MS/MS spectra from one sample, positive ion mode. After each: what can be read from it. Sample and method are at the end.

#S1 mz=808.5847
86.0961 (106, C5H12N+), 146.9815 (880), 164.9917 (60), 184.0727 (999), 603.5351 (151), 604.5414 (64), 623.5013 (139), 624.5067 (81), 625.5184 (302, C41H69O4+ (C5H14NO4P lost)), 626.5247 (130), 627.5302 (57), 747.4962 (160), 748.5006 (66), 749.5097 (310, C43H74O8P+ (C3H9N lost)), 750.5115 (164), 751.5239 (59, C43H76O8P+ (C3H7N lost)), 806.5692 (240), 808.5839 (572, C46H83NO8P+ precursor)
Call: Likely the lipid PC 38:5 (C46H82NO8P, [M+H]+). Another ion of the same compound would help confirm this. Confidence 0.81. Observed at 9.8 min.

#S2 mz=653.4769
269.2450 (13), 283.2619 (11, C18H35O2+), 311.2933 (10, C20H39O2+), 317.2081 (145, C18H30NaO3+), 318.2126 (34), 337.2678 (10), 373.2363 (53, C23H33O4+), 374.2297 (9), 649.7646 (7), 651.4476 (30), 653.4771 (999, C39H66NaO6+ precursor)
Call: Ion formula probably C39H66NaO6+. Another ion of the same compound would help confirm this. Confidence 0.68. Observed at 10.0 min.

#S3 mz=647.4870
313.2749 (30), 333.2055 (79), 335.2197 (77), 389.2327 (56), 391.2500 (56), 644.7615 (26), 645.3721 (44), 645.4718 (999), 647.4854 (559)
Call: Ion formula probably C37H68NaO7+. A better scan would help confirm this. Observed at 9.9 min.

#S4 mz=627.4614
226.9478 (20), 293.2099 (28, C18H29O3+), 311.2567 (31, C19H35O3+), 317.2085 (146, C18H30NaO3+), 318.2097 (25), 373.2369 (72, C23H33O4+), 624.0421 (30), 625.3918 (19), 627.4614 (999, C37H64NaO6+ precursor)
Call: Ion formula probably C37H64NaO6+. Observed at 9.9 min.

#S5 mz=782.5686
86.0964 (45, C5H12N+), 146.9806 (323), 164.9910 (22), 184.0723 (999), 185.0758 (42), 575.5043 (55, C37H67O4+), 577.5224 (54), 578.5190 (27), 597.4872 (85, C39H65O4+ (C5H16NO4P lost)), 598.4889 (33), 599.5023 (70, C39H67O4+ (C5H14NO4P lost)), 600.5090 (31), 721.4764 (84), 722.4822 (49), 723.4931 (92, C41H72O8P+ (C3H9N lost)), 724.4991 (38), 780.5530 (120), 782.5673 (130, C44H81NO8P+ precursor)
Call: Ion formula probably C44H81NO8P+. Confidence 0.70. Observed at 10.1 min.

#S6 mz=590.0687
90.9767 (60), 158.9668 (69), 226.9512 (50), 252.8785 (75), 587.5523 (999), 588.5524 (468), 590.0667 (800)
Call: Likely inorganic or metal-containing ion. A better scan would help confirm this. Confidence 0.78. Observed at 10.2 min.

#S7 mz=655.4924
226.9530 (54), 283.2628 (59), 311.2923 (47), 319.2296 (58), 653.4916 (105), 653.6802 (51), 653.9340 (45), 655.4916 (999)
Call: Ion formula probably C39H68NaO6+. A better scan would help confirm this. Observed at 9.9 min.

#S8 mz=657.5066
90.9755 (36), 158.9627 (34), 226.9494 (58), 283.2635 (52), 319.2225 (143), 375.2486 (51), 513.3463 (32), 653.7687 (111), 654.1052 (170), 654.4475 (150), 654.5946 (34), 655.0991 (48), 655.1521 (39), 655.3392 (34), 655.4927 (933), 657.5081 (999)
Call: Ion formula C39H70NaO6+; adduct and structure open. A better scan would help confirm this. Observed at 10.3 min.

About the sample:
Organism: Mus musculus
MS platform: impact
Preparation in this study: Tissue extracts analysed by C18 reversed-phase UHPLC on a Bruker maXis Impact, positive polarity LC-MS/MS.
Material: uterus
Method: C18 RP-UHPLC positive maXis Impact
MassIVE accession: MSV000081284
